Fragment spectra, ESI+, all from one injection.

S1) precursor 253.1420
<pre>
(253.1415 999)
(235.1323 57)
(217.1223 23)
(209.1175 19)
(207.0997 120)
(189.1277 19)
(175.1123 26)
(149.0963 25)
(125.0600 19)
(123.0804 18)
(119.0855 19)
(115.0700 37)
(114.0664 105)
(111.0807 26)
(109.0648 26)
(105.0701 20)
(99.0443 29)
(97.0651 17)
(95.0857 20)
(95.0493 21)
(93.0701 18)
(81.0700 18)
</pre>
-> Best ion formula, uncertain: C12H22NaO4+. This ion alone may not settle the call. RT 3.1 min.
Assigned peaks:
81.0700 = C6H9+
93.0701 = C7H9+
95.0493 = C6H7O+
95.0857 = C7H11+
97.0651 = C6H9O+
99.0443 = C5H7O2+
105.0701 = C8H9+
109.0648 = C7H9O+
111.0807 = C7H11O+
119.0855 = C9H11+
123.0804 = C8H11O+
125.0600 = C7H9O2+
149.0963 = C10H13O+
175.1123 = C12H15O+ loss of H7NaO3
207.0997 = C10H16NaO3+ loss of C2H6O
253.1415 = precursor

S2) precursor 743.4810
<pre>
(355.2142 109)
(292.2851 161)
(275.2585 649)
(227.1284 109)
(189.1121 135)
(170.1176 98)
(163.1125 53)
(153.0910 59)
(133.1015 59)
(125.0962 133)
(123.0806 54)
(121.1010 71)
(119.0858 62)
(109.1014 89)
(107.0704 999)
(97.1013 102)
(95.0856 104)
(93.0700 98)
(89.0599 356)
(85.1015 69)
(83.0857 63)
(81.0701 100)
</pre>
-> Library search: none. Candidate ion formulas, none certain: C37H67N4O11+, score 0.16. By mass alone: 163.1125 C11H15O+, 133.1015 C10H13+, 125.0962 C8H13O+, 123.0806 C8H11O+, 121.1010 C9H13+, 119.0858 C9H11+, 109.1014 C8H13+, 107.0704 C4H11O3+, 97.1013 C7H13+, 95.0856 C7H11+, 93.0700 C7H9+, 89.0599 C4H9O2+, 85.1015 C6H13+, 83.0857 C6H11+, 81.0701 C6H9+. Commonly read as 89.0599 (polyethylene glycol unit), though other structures fit. RT 5.5 min.

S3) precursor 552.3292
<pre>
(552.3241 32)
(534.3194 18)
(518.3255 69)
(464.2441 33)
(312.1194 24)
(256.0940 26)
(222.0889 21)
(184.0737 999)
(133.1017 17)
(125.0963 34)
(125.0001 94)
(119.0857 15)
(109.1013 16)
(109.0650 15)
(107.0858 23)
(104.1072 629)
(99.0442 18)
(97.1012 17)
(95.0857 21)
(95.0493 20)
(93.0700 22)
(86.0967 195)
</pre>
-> A weak lead: LPC 18:2;O2, C26H50NO9P, [M+H]+. RT 4.8 min.
Assigned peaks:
86.0967 = C5H12N+
104.1072 = C5H14NO+
125.0001 = C2H6O4P+
184.0737 = C5H15NO4P+
552.3241 = precursor

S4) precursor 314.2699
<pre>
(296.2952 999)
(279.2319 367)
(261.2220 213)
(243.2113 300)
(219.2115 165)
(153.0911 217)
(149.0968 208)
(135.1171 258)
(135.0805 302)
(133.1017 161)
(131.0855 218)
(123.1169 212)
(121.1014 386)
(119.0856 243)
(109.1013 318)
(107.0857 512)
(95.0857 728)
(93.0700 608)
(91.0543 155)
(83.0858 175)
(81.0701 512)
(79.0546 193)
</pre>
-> Best ion formula, uncertain: C18H36NO3+. RT 6.6 min.
Assigned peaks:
79.0546 = C6H7+
81.0701 = C6H9+
83.0858 = C6H11+
91.0543 = C7H7+
93.0700 = C7H9+
95.0857 = C7H11+
107.0857 = C8H11+
109.1013 = C8H13+
119.0856 = C9H11+
121.1014 = C9H13+
123.1169 = C9H15+
131.0855 = C10H11+
133.1017 = C10H13+
135.0805 = C9H11O+
135.1171 = C10H15+
149.0968 = C10H13O+
153.0911 = C9H13O2+
219.2115 = C16H27+ loss of C2H9NO3
243.2113 = C18H27+ loss of H9NO3
261.2220 = C18H29O+ loss of 2 H2O + NH3
279.2319 = C18H31O2+ loss of H2O + NH3

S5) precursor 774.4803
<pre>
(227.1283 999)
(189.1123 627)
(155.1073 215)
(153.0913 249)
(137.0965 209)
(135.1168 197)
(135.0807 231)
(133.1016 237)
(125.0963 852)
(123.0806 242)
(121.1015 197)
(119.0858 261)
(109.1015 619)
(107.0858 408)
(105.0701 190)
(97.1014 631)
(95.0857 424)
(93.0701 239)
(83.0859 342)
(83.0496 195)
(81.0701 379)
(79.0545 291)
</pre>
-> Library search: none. No confident formula. By mass alone: 155.1073 C9H15O2+, 137.0965 C9H13O+, 135.1168 C10H15+, 135.0807 C9H11O+, 133.1016 C10H13+, 125.0963 C8H13O+, 123.0806 C8H11O+, 121.1015 C9H13+, 119.0858 C9H11+, 109.1015 C8H13+, 107.0858 C8H11+, 105.0701 C8H9+, 97.1014 C7H13+, 95.0857 C7H11+, 93.0701 C7H9+, 83.0859 C6H11+, 83.0496 C5H7O+, 81.0701 C6H9+, 79.0545 C6H7+. RT 6.0 min.

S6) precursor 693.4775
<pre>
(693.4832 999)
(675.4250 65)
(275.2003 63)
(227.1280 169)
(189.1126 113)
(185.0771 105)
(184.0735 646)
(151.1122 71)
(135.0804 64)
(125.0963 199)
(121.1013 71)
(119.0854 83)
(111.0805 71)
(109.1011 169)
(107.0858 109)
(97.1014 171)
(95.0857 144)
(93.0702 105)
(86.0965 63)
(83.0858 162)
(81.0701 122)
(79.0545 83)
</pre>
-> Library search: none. No confident formula. By mass alone: 151.1122 C10H15O+, 135.0804 C9H11O+, 125.0963 C8H13O+, 121.1013 C9H13+, 119.0854 C9H11+, 111.0805 C7H11O+, 109.1011 C8H13+, 107.0858 C8H11+, 97.1014 C7H13+, 95.0857 C7H11+, 93.0702 C7H9+, 86.0965 C5H12N+, 83.0858 C6H11+, 81.0701 C6H9+, 79.0545 C6H7+. RT 6.5 min.

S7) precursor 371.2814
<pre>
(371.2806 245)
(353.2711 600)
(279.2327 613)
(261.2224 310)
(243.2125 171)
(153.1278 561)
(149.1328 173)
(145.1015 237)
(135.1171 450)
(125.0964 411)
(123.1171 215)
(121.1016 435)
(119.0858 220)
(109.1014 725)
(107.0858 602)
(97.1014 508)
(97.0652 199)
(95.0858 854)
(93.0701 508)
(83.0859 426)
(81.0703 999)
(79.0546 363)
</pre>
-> Ion formula C21H39O5+; adduct and structure open. RT 6.0 min.
Assigned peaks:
79.0546 = C6H7+
81.0703 = C6H9+
83.0859 = C6H11+
93.0701 = C7H9+
95.0858 = C7H11+
97.0652 = C6H9O+
97.1014 = C7H13+
107.0858 = C8H11+
109.1014 = C8H13+
119.0858 = C9H11+
121.1016 = C9H13+
123.1171 = C9H15+
125.0964 = C8H13O+
135.1171 = C10H15+
145.1015 = C11H13+
149.1328 = C11H17+
153.1278 = C10H17O+
261.2224 = C18H29O+
279.2327 = C18H31O2+ loss of C3H8O3
371.2806 = precursor

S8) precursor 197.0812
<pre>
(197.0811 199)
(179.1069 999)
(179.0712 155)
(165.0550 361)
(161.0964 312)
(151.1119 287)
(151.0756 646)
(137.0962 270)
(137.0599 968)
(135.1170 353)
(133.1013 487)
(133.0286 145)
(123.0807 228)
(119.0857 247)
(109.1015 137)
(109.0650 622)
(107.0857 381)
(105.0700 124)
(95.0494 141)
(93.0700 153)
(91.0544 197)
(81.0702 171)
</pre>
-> Ion formula C10H13O4+; adduct and structure open. RT 2.9 min.
Assigned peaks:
81.0702 = C6H9+
91.0544 = C7H7+
93.0700 = C7H9+
95.0494 = C6H7O+
105.0700 = C8H9+ loss of C2H4O4
107.0857 = C8H11+ loss of C2H2O4
109.0650 = C7H9O+ loss of C3H4O3
109.1015 = C8H13+ loss of C2O4
119.0857 = C9H11+ loss of CH2O4
123.0807 = C8H11O+ loss of C2H2O3
133.0286 = C8H5O2+ loss of C2H8O2
137.0599 = C8H9O2+ loss of C2H4O2
151.0756 = C9H11O2+ loss of CH2O2
165.0550 = C9H9O3+ loss of CH4O
179.0712 = C10H11O3+ loss of H2O
197.0811 = precursor

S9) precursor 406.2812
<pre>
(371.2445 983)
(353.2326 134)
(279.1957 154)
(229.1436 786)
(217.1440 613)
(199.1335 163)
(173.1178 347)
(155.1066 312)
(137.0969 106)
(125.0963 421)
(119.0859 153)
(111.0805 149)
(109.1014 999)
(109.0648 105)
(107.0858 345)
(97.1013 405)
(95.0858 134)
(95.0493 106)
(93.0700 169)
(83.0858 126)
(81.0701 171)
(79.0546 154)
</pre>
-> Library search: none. Candidate ion formulas, none certain: C20H40NO7+, score 0.84. Top candidate: [M+NH4]+ of C20H36O7. If C20H40NO7+: peaks explained: 371.2445 C20H35O6+, 353.2326 C20H33O5+, 279.1957 C17H27O3+, 229.1436 C12H21O4+, 217.1440 C11H21O4+, 199.1335 C11H19O3+, 173.1178 C9H17O3+, 155.1066 C9H15O2+, 137.0969 C9H13O+, 125.0963 C8H13O+, 119.0859 C9H11+, 111.0805 C7H11O+, 109.1014 C8H13+, 109.0648 C7H9O+, 107.0858 C8H11+, 97.1013 C7H13+, 95.0858 C7H11+, 95.0493 C6H7O+, 93.0700 C7H9+, 83.0858 C6H11+, 81.0701 C6H9+, 79.0546 C6H7+. Neutral losses: H2O + NH3 to 371.2445. RT 4.4 min.

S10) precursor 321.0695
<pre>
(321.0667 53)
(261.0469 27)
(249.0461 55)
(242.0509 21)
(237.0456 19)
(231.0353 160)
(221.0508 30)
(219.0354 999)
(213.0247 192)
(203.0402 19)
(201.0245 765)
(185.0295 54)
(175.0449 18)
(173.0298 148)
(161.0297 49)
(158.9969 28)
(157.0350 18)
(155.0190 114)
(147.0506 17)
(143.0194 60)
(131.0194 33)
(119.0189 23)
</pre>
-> Best ion formula, uncertain: C12H14N2NaO7+. This ion alone may not settle the call. RT 0.4 min.
Assigned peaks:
143.0194 = C2H7O7+
155.0190 = C3H7O7+
321.0667 = precursor

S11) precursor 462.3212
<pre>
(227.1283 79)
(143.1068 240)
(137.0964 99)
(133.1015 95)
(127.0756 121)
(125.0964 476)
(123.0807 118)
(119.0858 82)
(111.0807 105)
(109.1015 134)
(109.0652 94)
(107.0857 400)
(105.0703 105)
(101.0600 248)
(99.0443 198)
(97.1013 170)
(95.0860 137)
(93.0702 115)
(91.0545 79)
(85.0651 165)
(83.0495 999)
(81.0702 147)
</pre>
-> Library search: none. Candidate ion formulas, none certain: C27H44NO5+, score 0.72. If C27H44NO5+: fragment formulas: 227.1283 C12H19O4+, 143.1068 C8H15O2+, 137.0964 C9H13O+, 133.1015 C10H13+, 127.0756 C7H11O2+, 125.0964 C8H13O+, 123.0807 C8H11O+, 119.0858 C9H11+, 111.0807 C7H11O+, 109.1015 C8H13+, 109.0652 C7H9O+, 107.0857 C8H11+, 105.0703 C8H9+, 101.0600 C5H9O2+, 99.0443 C5H7O2+, 97.1013 C7H13+, 95.0860 C7H11+, 93.0702 C7H9+, 91.0545 C7H7+, 85.0651 C5H9O+, 83.0495 C5H7O+, 81.0702 C6H9+. RT 4.4 min.

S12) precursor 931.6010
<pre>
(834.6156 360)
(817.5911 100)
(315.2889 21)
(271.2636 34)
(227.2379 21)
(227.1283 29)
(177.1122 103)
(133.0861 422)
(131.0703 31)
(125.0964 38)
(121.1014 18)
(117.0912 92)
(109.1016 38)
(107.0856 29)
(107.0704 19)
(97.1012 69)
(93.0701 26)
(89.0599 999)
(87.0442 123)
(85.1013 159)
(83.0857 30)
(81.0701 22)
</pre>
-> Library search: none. No confident formula. By mass alone: 133.0861 C6H13O3+, 117.0912 C6H13O2+, 97.1012 C7H13+, 89.0599 C4H9O2+, 87.0442 C4H7O2+, 85.1013 C6H13+. Commonly read as 133.0861 (polyethylene glycol unit), 89.0599 (polyethylene glycol unit), though other structures fit. RT 6.4 min.

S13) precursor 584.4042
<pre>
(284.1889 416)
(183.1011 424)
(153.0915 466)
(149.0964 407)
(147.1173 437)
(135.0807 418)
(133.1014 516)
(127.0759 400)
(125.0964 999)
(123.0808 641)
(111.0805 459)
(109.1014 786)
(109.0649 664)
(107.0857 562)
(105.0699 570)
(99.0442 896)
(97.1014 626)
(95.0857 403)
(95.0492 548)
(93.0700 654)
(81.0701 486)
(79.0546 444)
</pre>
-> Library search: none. No confident formula. By mass alone: 149.0964 C10H13O+, 147.1173 C11H15+, 135.0807 C9H11O+, 133.1014 C10H13+, 127.0759 C7H11O2+, 125.0964 C8H13O+, 123.0808 C8H11O+, 111.0805 C7H11O+, 109.1014 C8H13+, 109.0649 C7H9O+, 107.0857 C8H11+, 105.0699 C8H9+, 99.0442 C5H7O2+, 97.1014 C7H13+, 95.0857 C7H11+, 95.0492 C6H7O+, 93.0700 C7H9+, 81.0701 C6H9+, 79.0546 C6H7+. RT 4.9 min.

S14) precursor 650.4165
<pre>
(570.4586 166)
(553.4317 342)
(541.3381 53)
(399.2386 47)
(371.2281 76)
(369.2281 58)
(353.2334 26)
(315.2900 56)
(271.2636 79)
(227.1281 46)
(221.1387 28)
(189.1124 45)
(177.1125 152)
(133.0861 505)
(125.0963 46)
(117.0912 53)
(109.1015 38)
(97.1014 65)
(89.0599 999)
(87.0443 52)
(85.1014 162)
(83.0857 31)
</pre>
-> [M+NH4]+ of C29H60O12S; a weak lead is CCCCCCCCCCCCCOCCOCCOCCOCCOCCOCCOCCOCCOS(=O)(=O)O or something close to it. Likely class: Organic sulfuric acids and derivatives. RT 6.3 min.
Structure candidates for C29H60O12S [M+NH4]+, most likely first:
CCCCCCCCCCCCCOCCOCCOCCOCCOCCOCCOCCOCCOS(=O)(=O)O, p=0.40
none of these, p=0.60
Assigned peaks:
85.1014 = C6H13+
87.0443 = C4H7O2+
89.0599 = C4H9O2+
97.1014 = C7H13+
117.0912 = C6H13O2+
125.0963 = C8H13O+
133.0861 = C6H13O3+
177.1125 = C8H17O4+
189.1124 = C9H17O4+
227.1281 = C12H19O4+
271.2636 = C17H35O2+
315.2900 = C19H39O3+
371.2281 = C16H35O9+
553.4317 = C29H61O9+ loss of H3NO3S

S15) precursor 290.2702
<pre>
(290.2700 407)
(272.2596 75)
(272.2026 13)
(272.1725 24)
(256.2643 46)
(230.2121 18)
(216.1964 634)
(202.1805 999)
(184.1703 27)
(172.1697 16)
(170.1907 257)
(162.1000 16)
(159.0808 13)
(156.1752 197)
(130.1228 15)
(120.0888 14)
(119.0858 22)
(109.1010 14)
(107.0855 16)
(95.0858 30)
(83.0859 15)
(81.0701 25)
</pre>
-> Ion C16H36NO3+, likely [M+H]+ of C16H35NO3; structure open. RT 4.7 min.
Assigned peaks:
156.1752 = C10H22N+
170.1907 = C11H24N+
202.1805 = C11H24NO2+ loss of C5H12O
216.1964 = C12H26NO2+ loss of C4H10O
272.2596 = C16H34NO2+ loss of H2O
290.2700 = precursor

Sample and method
Organism listed for the study: Homo sapiens
MS platform: Q Exactive
Preparation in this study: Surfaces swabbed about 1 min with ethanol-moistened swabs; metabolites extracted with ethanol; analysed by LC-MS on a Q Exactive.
Setting: house
Material: surface swab
Extract: ethanol
Study: Homechem LCMS data
